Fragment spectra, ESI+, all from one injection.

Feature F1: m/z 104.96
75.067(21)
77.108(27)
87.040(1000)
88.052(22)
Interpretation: Likely inorganic or metal-containing ion. A better scan would help confirm this. Estimated probability 0.78. RT = 5.5 min

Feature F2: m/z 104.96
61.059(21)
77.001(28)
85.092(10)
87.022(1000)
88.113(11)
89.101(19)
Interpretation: Likely inorganic or metal-containing ion. A better scan would help confirm this. Estimated probability 0.78. RT = 5.5 min

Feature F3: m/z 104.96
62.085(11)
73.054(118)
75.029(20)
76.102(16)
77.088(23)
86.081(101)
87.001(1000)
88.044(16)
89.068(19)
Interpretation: Likely inorganic or metal-containing ion. A better scan would help confirm this. Estimated probability 0.78. RT = 5.8 min

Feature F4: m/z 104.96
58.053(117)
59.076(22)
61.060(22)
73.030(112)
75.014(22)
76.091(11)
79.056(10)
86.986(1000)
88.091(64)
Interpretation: Likely inorganic or metal-containing ion. A better scan would help confirm this. Estimated probability 0.78. RT = 5.7 min

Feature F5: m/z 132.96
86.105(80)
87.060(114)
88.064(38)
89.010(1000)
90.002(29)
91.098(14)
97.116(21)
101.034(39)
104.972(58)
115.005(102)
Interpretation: Likely inorganic or metal-containing ion. A better scan would help confirm this. Estimated probability 0.78. RT = 5.5 min

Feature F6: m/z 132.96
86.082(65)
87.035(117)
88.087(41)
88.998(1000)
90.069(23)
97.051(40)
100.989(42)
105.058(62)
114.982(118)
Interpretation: Likely inorganic or metal-containing ion. A better scan would help confirm this. Estimated probability 0.78. RT = 5.6 min

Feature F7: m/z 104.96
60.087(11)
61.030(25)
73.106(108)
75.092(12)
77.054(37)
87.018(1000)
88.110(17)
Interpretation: Likely inorganic or metal-containing ion. A better scan would help confirm this. Estimated probability 0.78. RT = 5.6 min

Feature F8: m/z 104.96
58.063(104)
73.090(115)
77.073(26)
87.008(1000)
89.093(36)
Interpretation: Likely inorganic or metal-containing ion. A better scan would help confirm this. Estimated probability 0.78. RT = 5.7 min

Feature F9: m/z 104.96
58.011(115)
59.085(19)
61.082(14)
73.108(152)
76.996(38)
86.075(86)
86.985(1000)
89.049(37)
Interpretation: Likely inorganic or metal-containing ion. A better scan would help confirm this. Estimated probability 0.78. RT = 5.6 min

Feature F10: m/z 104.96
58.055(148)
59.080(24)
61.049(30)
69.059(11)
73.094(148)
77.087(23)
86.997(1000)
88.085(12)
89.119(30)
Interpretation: Likely inorganic or metal-containing ion. A better scan would help confirm this. Estimated probability 0.78. RT = 5.7 min

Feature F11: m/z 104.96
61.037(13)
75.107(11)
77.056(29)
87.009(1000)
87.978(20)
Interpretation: Likely inorganic or metal-containing ion. A better scan would help confirm this. Estimated probability 0.78. RT = 5.7 min

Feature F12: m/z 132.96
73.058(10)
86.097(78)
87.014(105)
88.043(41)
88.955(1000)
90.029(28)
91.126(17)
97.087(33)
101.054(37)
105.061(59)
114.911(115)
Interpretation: Likely inorganic or metal-containing ion. A better scan would help confirm this. Estimated probability 0.78. RT = 5.8 min

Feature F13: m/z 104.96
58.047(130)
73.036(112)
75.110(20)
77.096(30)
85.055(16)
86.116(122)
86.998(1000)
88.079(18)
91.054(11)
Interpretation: Likely inorganic or metal-containing ion. A better scan would help confirm this. Estimated probability 0.78. RT = 5.7 min

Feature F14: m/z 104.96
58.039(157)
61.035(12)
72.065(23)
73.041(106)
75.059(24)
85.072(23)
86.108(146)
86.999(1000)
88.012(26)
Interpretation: Likely inorganic or metal-containing ion. A better scan would help confirm this. Estimated probability 0.78. RT = 5.6 min

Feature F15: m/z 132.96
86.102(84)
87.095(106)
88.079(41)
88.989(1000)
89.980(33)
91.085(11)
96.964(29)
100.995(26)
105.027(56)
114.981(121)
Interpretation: Likely inorganic or metal-containing ion. A better scan would help confirm this. Estimated probability 0.78. RT = 5.6 min

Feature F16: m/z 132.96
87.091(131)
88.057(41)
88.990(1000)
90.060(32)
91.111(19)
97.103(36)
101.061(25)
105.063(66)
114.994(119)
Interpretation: Likely inorganic or metal-containing ion. A better scan would help confirm this. Estimated probability 0.78. RT = 5.6 min

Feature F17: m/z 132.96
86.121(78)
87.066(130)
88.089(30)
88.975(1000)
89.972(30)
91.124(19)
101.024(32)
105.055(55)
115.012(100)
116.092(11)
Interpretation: Likely inorganic or metal-containing ion. A better scan would help confirm this. Estimated probability 0.78. RT = 5.6 min

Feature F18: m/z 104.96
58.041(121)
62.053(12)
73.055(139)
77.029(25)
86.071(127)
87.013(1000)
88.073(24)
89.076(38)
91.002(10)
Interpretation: Likely inorganic or metal-containing ion. A better scan would help confirm this. Estimated probability 0.78. RT = 5.7 min

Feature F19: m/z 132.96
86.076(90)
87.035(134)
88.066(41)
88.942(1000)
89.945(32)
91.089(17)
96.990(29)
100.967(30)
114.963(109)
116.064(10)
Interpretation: Likely inorganic or metal-containing ion. A better scan would help confirm this. Estimated probability 0.78. RT = 5.5 min

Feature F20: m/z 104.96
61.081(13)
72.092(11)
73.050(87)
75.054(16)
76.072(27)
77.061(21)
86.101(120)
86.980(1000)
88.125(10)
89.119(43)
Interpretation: Likely inorganic or metal-containing ion. A better scan would help confirm this. Estimated probability 0.78. RT = 5.8 min

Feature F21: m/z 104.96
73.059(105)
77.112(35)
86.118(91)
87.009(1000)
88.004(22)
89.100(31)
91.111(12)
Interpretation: Likely inorganic or metal-containing ion. A better scan would help confirm this. Estimated probability 0.78. RT = 5.5 min

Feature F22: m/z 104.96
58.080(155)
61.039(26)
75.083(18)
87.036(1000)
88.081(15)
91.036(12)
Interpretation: Likely inorganic or metal-containing ion. A better scan would help confirm this. Estimated probability 0.78. RT = 5.5 min

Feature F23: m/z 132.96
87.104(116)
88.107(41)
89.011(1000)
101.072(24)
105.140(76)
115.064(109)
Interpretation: Likely inorganic or metal-containing ion. A better scan would help confirm this. Estimated probability 0.78. RT = 5.8 min

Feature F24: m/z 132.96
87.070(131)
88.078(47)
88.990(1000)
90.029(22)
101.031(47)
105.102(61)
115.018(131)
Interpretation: Likely inorganic or metal-containing ion. A better scan would help confirm this. Estimated probability 0.78. RT = 5.7 min

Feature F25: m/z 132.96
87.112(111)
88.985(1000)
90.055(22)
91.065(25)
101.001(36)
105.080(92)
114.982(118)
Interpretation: Likely inorganic or metal-containing ion. A better scan would help confirm this. Estimated probability 0.78. RT = 5.7 min

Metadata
Instrument: LTQ Orbitrap Velos (Thermo Scientific)
Study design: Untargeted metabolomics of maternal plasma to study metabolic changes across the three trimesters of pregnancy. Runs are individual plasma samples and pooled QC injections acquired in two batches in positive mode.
Run type: pooled QC
Data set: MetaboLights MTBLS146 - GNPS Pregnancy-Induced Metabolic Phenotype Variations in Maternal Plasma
